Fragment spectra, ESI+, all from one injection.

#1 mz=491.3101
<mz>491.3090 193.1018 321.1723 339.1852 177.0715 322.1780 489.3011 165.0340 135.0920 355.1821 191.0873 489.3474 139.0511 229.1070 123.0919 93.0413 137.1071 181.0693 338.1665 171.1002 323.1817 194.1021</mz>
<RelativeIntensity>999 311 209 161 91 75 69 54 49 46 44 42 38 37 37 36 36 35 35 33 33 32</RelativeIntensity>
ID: Low-mass fragments fit 137.1071 C8H13N2+, 135.0920 C8H11N2+, 123.0919 C7H11N2+. No confident formula. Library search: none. RT 354 s.

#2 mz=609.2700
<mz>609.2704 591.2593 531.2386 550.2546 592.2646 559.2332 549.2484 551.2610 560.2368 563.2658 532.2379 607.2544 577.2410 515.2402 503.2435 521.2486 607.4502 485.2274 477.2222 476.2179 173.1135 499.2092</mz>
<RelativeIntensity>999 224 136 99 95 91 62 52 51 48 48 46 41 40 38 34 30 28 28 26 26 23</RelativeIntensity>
<label>"C34H41O10+ precursor" "C34H39O9+ (H2O lost)" "C32H35O7+ (C2H6O3 lost)" "C32H38O8+•" "" "C33H35O8+ (CH6O2 lost)" "C32H37O8+ (C2H4O2 lost)" "" "" "" "" "" "" "" "C31H35O6+" "" "" "" "" "C29H32O6+•" "" ""</label>
ID: Tentative composition C34H41O10+. (p = 0.61). RT 356 s.
Ranked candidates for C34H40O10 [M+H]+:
Scortechinone R, C=C(C)C(O)Cc1c(O)c2c(c3c1OC(C)C3(C)C)OC13C(=CC4(OC)CC1C(C)(C)OC3(CC=C(C)C(=O)O)C4=O)C2=O (0.21)
something else (0.79)

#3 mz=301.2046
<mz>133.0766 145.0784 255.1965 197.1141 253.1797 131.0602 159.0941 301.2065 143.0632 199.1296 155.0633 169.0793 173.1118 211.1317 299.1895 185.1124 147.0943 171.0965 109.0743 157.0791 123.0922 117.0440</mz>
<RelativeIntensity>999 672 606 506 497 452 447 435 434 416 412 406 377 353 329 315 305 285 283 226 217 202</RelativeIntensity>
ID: Low-mass fragments fit 123.0922 C7H11N2+. No confident formula. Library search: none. RT 365 s.

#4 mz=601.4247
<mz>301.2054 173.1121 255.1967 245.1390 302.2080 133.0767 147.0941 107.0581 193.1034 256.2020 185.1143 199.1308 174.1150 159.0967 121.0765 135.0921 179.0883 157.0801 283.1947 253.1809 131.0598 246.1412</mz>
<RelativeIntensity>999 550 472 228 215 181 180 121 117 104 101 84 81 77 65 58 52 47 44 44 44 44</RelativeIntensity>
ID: Low-mass fragments fit 135.0921 C8H11N2+, 121.0765 C7H9N2+. No confident formula. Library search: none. RT 386 s.

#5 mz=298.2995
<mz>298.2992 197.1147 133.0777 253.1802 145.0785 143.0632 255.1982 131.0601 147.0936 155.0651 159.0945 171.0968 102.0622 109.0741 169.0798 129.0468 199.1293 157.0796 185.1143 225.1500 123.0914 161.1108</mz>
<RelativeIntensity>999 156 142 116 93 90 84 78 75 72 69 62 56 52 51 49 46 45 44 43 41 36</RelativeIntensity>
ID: No confident formula. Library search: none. RT 390 s.

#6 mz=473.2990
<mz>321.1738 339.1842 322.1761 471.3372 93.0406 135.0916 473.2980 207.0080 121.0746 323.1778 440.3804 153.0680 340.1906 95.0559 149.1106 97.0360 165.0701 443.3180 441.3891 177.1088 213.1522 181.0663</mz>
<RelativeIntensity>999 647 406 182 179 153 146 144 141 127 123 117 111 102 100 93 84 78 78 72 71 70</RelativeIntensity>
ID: Low-mass fragments fit 165.0701 C13H9+, 135.0916 C8H11N2+. No confident formula. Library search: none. RT 391 s.

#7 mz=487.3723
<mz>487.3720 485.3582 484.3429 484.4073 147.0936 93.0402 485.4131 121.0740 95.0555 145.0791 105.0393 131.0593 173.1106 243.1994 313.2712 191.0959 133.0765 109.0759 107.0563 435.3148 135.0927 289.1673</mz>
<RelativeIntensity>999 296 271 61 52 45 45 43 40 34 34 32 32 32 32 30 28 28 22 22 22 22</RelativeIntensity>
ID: Low-mass fragments fit 109.0759 C6H9N2+. No confident formula. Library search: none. RT 392 s.

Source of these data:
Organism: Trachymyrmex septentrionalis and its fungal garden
Instrument: impact HD
Extract: dichloromethane:methanol 2:1
Latitude and longitude as deposited: 34.61 N, 78.62 W
Material: fungus garden
Project: Trachymyrmex septentrionalis fungus gardens - NJ2017-NC2019
Accession: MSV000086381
